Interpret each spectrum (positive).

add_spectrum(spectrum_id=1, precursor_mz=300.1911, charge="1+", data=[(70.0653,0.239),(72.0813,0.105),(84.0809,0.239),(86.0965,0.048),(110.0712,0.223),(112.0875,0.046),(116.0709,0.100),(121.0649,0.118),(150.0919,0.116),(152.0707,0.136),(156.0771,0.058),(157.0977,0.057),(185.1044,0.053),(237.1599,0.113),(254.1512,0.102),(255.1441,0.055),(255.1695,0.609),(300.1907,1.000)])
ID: Best ion formula, uncertain: C14H26N3O4+. A better scan would help confirm this. Eluted at 0.4 min.
Peak assignments: 300.1907 = C14H26N3O4+ precursor; 255.1695 = C13H23N2O3+ (CH3NO lost); 237.1599 = C13H21N2O2+ (CH5NO2 lost); 157.0977 = C7H13N2O2+; 156.0771 = C6H10N3O2+; 152.0707 = C8H10NO2+; 150.0919 = C9H12NO+; 121.0649 = C8H9O+; 116.0709 = C5H10NO2+; 112.0875 = C5H10N3+; 110.0712 = C5H8N3+; 86.0965 = C5H12N+; 84.0809 = C5H10N+; 72.0813 = C4H10N+; 70.0653 = C4H8N+

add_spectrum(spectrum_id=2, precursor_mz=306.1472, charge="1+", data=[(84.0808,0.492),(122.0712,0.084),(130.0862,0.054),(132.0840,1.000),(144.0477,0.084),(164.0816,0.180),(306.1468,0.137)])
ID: By mass alone: 130.0862 C6H12NO2+, 122.0712 C6H8N3+, 84.0808 C5H10N+. Formula candidates: C12H24N3O4S+ (89% of fragment height). Eluted at 0.4 min.

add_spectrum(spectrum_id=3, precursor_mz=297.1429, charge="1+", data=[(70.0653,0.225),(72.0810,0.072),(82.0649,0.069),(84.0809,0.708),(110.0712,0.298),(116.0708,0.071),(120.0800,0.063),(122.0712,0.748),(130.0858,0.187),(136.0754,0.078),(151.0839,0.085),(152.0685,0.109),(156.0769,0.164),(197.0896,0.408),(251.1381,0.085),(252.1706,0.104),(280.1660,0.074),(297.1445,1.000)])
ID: Best ion formula, uncertain: C14H21N2O5+. A better scan would help confirm this. Eluted at 0.4 min.

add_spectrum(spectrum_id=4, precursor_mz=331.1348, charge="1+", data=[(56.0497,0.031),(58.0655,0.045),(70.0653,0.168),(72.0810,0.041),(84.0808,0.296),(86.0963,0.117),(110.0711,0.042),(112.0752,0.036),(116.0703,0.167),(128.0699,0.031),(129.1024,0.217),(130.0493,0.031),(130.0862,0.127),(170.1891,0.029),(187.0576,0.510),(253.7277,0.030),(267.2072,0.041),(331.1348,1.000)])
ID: By mass alone: 130.0862 C6H12NO2+, 130.0493 C5H8NO3+, 129.1024 C6H13N2O+, 116.0703 C5H10NO2+, 110.0711 C5H8N3+, 86.0963 C5H12N+, 84.0808 C5H10N+, 72.0810 C4H10N+, 70.0653 C4H8N+, 58.0655 C3H8N+, 56.0497 C3H6N+. Eluted at 0.4 min.

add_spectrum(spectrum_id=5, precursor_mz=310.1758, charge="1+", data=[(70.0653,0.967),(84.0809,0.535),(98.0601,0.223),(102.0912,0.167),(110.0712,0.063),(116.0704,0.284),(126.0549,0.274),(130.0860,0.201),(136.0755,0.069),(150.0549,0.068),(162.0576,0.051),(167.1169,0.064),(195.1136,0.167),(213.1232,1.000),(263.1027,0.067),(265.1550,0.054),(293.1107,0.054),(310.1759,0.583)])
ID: [M+H]+ of C15H23N3O4; probably Pro-Pro-Pro, O=C(O)C1CCCN1C(=O)C1CCCN1C(=O)C1CCCN1 or a near isomer. Eluted at 0.4 min.
Peak assignments: 310.1759 = C15H24N3O4+ precursor; 265.1550 = C14H21N2O3+ (CH3NO lost); 213.1232 = C10H17N2O3+ (C5H7NO lost); 167.1169 = C9H15N2O+; 150.0549 = C8H8NO2+; 136.0755 = C8H10NO+; 130.0860 = C6H12NO2+; 126.0549 = C6H8NO2+; 116.0704 = C5H10NO2+; 110.0712 = C5H8N3+; 102.0912 = C5H12NO+; 98.0601 = C5H8NO+; 84.0809 = C5H10N+; 70.0653 = C4H8N+
Ranked candidates for C15H23N3O4 [M+H]+: Pro-Pro-Pro, O=C(O)C1CCCN1C(=O)C1CCCN1C(=O)C1CCCN1: 0.76; not listed: 0.24

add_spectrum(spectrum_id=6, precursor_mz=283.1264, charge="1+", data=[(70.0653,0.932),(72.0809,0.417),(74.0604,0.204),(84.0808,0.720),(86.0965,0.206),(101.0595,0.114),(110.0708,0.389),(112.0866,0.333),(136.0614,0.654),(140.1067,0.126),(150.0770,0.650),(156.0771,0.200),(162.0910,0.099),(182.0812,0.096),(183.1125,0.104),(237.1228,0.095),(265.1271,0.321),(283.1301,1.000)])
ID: By mass alone: 150.0770 C6H8N5+, 140.1067 C8H14NO+, 136.0614 C5H6N5+, 112.0866 C5H10N3+, 110.0708 C5H8N3+, 101.0595 C5H9O2+, 86.0965 C5H12N+, 84.0808 C5H10N+, 74.0604 C3H8NO+, 72.0809 C4H10N+, 70.0653 C4H8N+. Eluted at 0.4 min.

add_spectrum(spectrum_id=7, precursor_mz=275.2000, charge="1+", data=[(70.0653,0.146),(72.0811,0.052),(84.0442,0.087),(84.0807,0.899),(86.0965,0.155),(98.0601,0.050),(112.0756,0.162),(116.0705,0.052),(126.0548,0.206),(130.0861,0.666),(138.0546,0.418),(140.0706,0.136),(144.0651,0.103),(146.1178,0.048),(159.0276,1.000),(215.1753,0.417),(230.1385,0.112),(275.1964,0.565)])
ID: By mass alone: 86.0965 C5H12N+, 84.0807 C5H10N+, 72.0811 C4H10N+, 70.0653 C4H8N+. Eluted at 0.5 min.

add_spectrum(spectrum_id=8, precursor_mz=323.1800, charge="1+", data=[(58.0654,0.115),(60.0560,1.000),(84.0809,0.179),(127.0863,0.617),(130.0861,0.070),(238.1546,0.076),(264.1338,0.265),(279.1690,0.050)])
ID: Best ion formula, uncertain: C14H23N6O3+. Eluted at 0.4 min.
Peak assignments: 264.1338 = C13H18N3O3+ (CH5N3 lost); 238.1546 = C12H20N3O2+ (C2H3N3O lost); 130.0861 = C6H12NO2+; 127.0863 = C6H11N2O+; 84.0809 = C5H10N+; 58.0654 = C3H8N+

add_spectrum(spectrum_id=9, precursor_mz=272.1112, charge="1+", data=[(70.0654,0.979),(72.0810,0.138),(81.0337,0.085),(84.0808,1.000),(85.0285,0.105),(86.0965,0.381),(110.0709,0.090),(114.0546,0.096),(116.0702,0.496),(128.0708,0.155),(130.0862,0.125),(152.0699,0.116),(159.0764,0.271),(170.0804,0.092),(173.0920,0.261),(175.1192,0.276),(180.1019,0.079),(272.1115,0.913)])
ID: By mass alone: 130.0862 C6H12NO2+, 128.0708 C6H10NO2+, 116.0702 C5H10NO2+, 114.0546 C5H8NO2+, 110.0709 C5H8N3+, 86.0965 C5H12N+, 85.0285 C4H5O2+, 84.0808 C5H10N+, 81.0337 C5H5O+, 72.0810 C4H10N+, 70.0654 C4H8N+. Formula candidates: C12H18NO6+ (73% of fragment height). Eluted at 0.5 min.

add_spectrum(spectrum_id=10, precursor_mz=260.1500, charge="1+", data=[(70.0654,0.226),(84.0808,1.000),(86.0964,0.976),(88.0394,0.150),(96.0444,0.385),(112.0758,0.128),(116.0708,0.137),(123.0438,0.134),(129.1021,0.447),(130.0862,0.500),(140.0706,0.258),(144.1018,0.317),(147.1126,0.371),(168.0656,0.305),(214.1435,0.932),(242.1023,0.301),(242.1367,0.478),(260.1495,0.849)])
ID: Best ion formula, uncertain: C12H22NO5+. Eluted at 0.5 min.
Peak assignments: 260.1495 = C12H22NO5+ precursor; 214.1435 = C11H20NO3+ (CH2O2 lost); 144.1018 = C7H14NO2+; 140.0706 = C7H10NO2+; 130.0862 = C6H12NO2+; 123.0438 = C7H7O2+; 116.0708 = C5H10NO2+; 112.0758 = C6H10NO+; 96.0444 = C5H6NO+; 88.0394 = C3H6NO2+; 86.0964 = C5H12N+; 84.0808 = C5H10N+; 70.0654 = C4H8N+

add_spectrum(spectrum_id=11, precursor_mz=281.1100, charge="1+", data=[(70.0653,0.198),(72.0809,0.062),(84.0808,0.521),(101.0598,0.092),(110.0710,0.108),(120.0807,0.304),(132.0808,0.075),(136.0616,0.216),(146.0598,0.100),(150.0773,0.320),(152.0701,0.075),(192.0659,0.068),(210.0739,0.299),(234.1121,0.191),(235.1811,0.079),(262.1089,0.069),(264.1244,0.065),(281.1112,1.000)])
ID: Best ion formula, uncertain: C11H18N2NaO5+. Another ion of the same compound would help confirm this. Eluted at 0.5 min.
Peak assignments: 281.1112 = C11H18N2NaO5+ precursor; 210.0739 = C8H13NNaO4+ (C3H5NO lost); 192.0659 = C10H10NO3+ (CH8NNaO2 lost); 152.0701 = C8H10NO2+; 146.0598 = C9H8NO+; 132.0808 = C9H10N+; 120.0807 = C8H10N+; 101.0598 = C5H9O2+; 84.0808 = C5H10N+; 72.0809 = C4H10N+; 70.0653 = C4H8N+

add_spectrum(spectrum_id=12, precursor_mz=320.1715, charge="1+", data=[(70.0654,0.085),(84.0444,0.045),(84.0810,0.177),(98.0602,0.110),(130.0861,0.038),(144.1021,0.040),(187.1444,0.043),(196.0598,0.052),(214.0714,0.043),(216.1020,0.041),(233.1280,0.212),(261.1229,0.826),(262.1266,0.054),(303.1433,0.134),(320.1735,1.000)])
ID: By mass alone: 98.0602 C5H8NO+, 84.0810 C5H10N+, 84.0444 C4H6NO+, 70.0654 C4H8N+. Eluted at 0.4 min.

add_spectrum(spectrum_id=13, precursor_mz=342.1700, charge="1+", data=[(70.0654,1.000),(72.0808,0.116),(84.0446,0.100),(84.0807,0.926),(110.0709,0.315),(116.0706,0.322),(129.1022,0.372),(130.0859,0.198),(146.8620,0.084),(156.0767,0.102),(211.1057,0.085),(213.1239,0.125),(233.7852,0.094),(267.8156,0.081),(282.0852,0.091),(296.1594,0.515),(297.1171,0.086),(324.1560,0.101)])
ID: By mass alone: 156.0767 C6H10N3O2+, 130.0859 C6H12NO2+, 129.1022 C6H13N2O+, 116.0706 C5H10NO2+, 110.0709 C5H8N3+, 84.0807 C5H10N+, 84.0446 C4H6NO+, 72.0808 C4H10N+, 70.0654 C4H8N+. Eluted at 0.5 min.

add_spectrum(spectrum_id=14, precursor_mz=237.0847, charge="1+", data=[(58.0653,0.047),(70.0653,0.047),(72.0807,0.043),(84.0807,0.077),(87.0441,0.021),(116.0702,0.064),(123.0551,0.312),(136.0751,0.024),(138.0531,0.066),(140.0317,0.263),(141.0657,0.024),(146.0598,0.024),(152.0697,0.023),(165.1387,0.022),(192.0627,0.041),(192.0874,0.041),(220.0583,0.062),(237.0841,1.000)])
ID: Best ion formula, uncertain: C9H14N2NaO4+. Eluted at 0.4 min.
Peak assignments: 237.0841 = C9H14N2NaO4+ precursor; 220.0583 = C9H11NNaO4+ (NH3 lost); 192.0627 = C8H11NNaO3+ (CH3NO lost); 152.0697 = C8H10NO2+ (CH4NNaO2 lost); 146.0598 = C9H8NO+ (H6NNaO3 lost); 141.0657 = C6H9N2O2+ (C3H5NaO2 lost); 140.0317 = C4H7NNaO3+ (C5H7NO lost); 138.0531 = C5H9NNaO2+ (C4H5NO2 lost); 136.0751 = C8H10NO+; 123.0551 = C6H7N2O+; 116.0702 = C5H10NO2+; 87.0441 = C4H7O2+; 84.0807 = C5H10N+; 72.0807 = C4H10N+; 70.0653 = C4H8N+; 58.0653 = C3H8N+

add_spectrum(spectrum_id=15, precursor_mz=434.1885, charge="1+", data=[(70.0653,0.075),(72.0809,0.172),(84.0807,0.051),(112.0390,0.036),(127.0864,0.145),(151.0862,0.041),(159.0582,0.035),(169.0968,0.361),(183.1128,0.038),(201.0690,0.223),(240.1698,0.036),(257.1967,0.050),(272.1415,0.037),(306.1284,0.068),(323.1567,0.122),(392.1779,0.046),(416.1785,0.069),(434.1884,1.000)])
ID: Ion C17H32N5O4S2+, likely [M+H]+ of C17H31N5O4S2; structure open. Eluted at 0.4 min.
Peak assignments: 434.1884 = C17H32N5O4S2+ precursor; 416.1785 = C17H30N5O3S2+ (H2O lost); 392.1779 = C15H30N5O3S2+ (C2H2O lost); 323.1567 = C12H27N4O2S2+; 272.1415 = C12H22N3O2S+; 257.1967 = C12H25N4O2+; 240.1698 = C12H22N3O2+; 183.1128 = C9H15N2O2+; 169.0968 = C8H13N2O2+; 159.0582 = C6H11N2OS+; 151.0862 = C8H11N2O+; 127.0864 = C6H11N2O+; 112.0390 = C5H6NO2+; 84.0807 = C5H10N+; 72.0809 = C4H10N+; 70.0653 = C4H8N+

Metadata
Organism or sample type: Mus musculus
Instrument: Q Exactive
Treatment: MV
Latitude and longitude as deposited: 42.06 N, 87.67 W
Extract: methanol-water (1:1)
Sleep: sleep deprivation
Method: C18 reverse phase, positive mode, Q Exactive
Time: post stress
Material: stool
Strain: C57BL/6N
Project: ONR Primary - Stool
Tags: sleep, GNPS, ONR, Stool, Metabolomics
Repository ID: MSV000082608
